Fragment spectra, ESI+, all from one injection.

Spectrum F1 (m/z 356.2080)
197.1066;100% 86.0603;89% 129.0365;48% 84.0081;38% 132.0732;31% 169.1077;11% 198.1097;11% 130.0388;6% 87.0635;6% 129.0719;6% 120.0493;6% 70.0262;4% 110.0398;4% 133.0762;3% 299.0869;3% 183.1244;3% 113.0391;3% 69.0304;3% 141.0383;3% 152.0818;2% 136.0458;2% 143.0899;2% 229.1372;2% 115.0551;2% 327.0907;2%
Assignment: Low-mass fragments fit 86.0603 C4H8NO+, 84.0081 C3H2NO2+. Formula: undetermined. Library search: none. It comes off at 3.1 min.

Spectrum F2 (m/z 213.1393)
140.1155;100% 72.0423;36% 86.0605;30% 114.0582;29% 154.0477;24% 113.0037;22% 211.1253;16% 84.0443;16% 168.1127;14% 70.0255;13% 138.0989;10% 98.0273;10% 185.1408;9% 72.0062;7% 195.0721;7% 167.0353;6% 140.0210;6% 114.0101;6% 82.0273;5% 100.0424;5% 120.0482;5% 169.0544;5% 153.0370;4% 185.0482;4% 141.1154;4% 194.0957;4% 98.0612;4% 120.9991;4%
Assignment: Formula: undetermined. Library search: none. It comes off at 3.0 min.

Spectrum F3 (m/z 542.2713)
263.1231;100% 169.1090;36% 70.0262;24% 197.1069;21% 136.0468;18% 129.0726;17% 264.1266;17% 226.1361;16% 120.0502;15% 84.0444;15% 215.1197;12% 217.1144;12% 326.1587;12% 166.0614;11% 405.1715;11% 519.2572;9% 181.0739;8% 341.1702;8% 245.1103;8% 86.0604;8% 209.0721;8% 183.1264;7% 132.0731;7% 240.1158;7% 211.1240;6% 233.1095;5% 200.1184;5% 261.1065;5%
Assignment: Low-mass fragments fit 86.0604 C4H8NO+, 84.0444 C4H6NO+. Formula: undetermined. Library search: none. It comes off at 3.1 min.

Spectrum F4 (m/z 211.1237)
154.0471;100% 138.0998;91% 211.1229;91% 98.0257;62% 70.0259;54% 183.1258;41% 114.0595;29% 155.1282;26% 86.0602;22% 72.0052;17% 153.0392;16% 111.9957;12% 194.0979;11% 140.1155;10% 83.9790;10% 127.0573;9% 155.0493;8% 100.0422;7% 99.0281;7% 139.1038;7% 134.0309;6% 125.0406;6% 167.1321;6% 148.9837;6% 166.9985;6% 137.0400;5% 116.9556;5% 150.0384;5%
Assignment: Mass differences fit NH3 to 194.0979. Formula: undetermined. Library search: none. It comes off at 4.6 min.

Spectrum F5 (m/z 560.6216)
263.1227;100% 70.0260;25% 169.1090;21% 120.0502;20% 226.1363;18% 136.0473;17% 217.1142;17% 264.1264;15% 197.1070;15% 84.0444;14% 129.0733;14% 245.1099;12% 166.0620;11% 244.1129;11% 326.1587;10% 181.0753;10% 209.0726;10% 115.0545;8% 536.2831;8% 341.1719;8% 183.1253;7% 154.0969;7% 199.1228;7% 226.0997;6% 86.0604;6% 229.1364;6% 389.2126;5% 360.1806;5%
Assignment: Low-mass fragments fit 115.0545 C9H7+, 86.0604 C4H8NO+, 84.0444 C4H6NO+. Formula: undetermined. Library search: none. It comes off at 3.2 min.

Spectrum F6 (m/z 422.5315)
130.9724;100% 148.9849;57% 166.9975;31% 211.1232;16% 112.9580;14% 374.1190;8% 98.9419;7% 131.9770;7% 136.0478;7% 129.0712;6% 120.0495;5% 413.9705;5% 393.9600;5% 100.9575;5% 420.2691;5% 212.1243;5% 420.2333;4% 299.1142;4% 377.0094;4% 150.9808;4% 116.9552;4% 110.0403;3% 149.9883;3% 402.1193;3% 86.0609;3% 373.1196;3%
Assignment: Reads as inorganic or metal-containing ion. (p = 0.80). It comes off at 4.1 min.

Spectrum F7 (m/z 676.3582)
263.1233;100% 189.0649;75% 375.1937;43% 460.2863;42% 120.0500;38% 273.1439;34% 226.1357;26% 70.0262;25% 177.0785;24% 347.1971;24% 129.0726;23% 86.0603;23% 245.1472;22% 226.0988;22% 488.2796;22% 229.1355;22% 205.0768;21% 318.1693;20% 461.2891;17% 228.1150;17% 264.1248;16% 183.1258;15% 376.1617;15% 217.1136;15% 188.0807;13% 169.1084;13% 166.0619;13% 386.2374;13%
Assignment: Low-mass fragments fit 169.1084 C7H13N4O+, 86.0603 C4H8NO+. Formula: undetermined. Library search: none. It comes off at 3.4 min.

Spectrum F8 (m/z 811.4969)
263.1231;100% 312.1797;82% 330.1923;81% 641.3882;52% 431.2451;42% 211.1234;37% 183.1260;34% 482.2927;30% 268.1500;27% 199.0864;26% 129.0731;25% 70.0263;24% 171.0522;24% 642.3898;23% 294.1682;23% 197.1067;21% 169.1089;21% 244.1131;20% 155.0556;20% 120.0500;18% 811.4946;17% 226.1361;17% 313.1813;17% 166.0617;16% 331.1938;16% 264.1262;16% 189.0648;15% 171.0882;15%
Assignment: Formula: undetermined. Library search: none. It comes off at 3.1 min.

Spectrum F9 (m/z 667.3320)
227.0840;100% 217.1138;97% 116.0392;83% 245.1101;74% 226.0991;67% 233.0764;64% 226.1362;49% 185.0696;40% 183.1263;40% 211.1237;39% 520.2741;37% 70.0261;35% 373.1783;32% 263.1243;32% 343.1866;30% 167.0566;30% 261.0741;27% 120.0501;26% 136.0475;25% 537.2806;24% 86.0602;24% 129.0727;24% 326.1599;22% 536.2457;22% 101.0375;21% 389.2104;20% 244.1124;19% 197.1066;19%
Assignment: Low-mass fragments fit 167.0566 C6H7N4O2+, 86.0602 C4H8NO+. Formula: undetermined. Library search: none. It comes off at 3.1 min.

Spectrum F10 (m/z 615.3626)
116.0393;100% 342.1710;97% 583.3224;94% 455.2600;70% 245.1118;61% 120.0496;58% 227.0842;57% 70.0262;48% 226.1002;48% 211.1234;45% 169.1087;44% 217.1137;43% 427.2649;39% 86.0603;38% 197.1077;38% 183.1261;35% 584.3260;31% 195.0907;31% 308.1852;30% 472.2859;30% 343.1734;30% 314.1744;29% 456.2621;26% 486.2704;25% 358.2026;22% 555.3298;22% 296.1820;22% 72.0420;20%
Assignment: Low-mass fragments fit 169.1087 C7H13N4O+, 86.0603 C4H8NO+. Formula: undetermined. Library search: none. It comes off at 3.7 min.

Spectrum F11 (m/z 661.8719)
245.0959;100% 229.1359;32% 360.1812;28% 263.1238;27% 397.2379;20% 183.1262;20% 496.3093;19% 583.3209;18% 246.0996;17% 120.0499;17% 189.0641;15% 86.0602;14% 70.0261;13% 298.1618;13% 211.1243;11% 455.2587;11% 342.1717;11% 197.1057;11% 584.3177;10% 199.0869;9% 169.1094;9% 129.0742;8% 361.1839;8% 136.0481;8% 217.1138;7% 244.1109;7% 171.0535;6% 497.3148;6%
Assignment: Low-mass fragments fit 86.0602 C4H8NO+. Formula: undetermined. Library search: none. It comes off at 3.5 min.

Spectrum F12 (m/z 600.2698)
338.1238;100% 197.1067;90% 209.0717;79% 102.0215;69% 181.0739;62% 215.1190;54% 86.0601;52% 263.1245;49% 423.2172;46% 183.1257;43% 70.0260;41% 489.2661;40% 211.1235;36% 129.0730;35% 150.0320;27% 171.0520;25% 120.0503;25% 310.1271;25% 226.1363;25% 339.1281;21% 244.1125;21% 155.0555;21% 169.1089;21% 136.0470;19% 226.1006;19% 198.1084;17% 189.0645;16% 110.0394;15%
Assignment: Low-mass fragments fit 86.0601 C4H8NO+. Formula: undetermined. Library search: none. It comes off at 3.0 min.

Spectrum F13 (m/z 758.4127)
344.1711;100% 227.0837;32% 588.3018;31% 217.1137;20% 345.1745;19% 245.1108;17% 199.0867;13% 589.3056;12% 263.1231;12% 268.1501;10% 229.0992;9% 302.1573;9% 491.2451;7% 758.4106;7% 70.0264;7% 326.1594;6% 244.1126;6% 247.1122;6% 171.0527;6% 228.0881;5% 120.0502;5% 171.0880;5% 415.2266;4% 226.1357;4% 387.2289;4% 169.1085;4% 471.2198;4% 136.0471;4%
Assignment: Ranked ion formulas (unconfirmed): C38H62N3NaO9P+ (score 0.41, explains 97%). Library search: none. It comes off at 3.1 min.

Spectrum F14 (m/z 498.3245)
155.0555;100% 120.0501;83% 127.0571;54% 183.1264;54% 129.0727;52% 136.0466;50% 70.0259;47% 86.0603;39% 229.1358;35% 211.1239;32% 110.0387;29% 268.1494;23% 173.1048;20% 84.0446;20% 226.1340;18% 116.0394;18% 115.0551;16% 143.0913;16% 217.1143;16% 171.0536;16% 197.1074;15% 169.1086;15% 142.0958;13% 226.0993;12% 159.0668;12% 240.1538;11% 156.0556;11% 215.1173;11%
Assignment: Low-mass fragments fit 169.1086 C7H13N4O+, 159.0668 C8H7N4+, 156.0556 C9H6N3+, 86.0603 C4H8NO+, 84.0446 C4H6NO+. Often a marker: 84.0446 (glutamate or glutamine fragment); isomers are possible. Formula: undetermined. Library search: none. It comes off at 3.1 min.

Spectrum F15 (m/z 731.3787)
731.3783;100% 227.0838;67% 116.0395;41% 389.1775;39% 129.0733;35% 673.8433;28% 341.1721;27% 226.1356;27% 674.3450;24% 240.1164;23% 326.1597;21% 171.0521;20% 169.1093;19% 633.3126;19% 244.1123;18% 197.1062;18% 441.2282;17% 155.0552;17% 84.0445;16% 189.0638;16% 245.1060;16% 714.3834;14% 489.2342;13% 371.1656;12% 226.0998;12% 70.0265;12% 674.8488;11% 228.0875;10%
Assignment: Low-mass fragments fit 84.0445 C4H6NO+. Often a marker: 84.0445 (glutamate or glutamine fragment); isomers are possible. Formula: undetermined. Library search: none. It comes off at 2.9 min.

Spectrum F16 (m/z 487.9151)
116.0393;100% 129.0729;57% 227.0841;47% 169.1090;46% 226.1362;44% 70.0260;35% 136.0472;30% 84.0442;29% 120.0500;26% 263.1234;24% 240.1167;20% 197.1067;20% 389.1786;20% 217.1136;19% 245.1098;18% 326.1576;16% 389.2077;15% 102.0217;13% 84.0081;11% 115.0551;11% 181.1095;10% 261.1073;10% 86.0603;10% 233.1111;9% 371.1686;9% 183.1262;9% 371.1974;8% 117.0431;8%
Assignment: Low-mass fragments fit 86.0603 C4H8NO+, 84.0442 C4H6NO+, 84.0081 C3H2NO2+. Often a marker: 84.0442 (glutamate or glutamine fragment); isomers are possible. Formula: undetermined. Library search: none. It comes off at 3.0 min.

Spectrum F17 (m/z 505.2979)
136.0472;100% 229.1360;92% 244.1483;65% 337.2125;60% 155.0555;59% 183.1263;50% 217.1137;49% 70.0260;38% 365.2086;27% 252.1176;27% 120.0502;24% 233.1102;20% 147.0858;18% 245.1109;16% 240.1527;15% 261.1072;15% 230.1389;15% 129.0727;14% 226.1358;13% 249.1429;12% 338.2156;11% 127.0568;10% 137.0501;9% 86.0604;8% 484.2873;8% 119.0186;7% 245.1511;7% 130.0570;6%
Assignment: Low-mass fragments fit 86.0604 C4H8NO+. Formula: undetermined. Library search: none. It comes off at 3.0 min.

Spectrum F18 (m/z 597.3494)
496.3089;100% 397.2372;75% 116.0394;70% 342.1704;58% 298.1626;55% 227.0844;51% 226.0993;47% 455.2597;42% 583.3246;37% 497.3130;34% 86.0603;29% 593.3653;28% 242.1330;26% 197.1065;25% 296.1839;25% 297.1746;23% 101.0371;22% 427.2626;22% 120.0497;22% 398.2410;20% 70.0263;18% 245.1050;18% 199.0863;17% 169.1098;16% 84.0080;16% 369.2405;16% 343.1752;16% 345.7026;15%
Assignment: Low-mass fragments fit 86.0603 C4H8NO+, 84.0080 C3H2NO2+. Formula: undetermined. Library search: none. It comes off at 3.5 min.

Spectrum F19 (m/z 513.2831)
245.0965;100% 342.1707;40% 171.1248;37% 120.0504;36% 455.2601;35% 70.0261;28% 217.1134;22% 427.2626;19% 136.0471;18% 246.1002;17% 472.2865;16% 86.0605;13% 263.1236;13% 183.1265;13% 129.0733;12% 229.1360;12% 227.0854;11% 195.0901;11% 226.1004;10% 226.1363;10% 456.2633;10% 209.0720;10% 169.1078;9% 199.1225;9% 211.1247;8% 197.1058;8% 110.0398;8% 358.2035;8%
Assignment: Low-mass fragments fit 86.0605 C4H8NO+. Formula: undetermined. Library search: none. It comes off at 3.3 min.

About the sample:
Species: Staphylococcus sp.
Instrument: impact HD
This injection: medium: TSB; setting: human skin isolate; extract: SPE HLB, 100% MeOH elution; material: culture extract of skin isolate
Project: Human Skin Microbiome Isolates
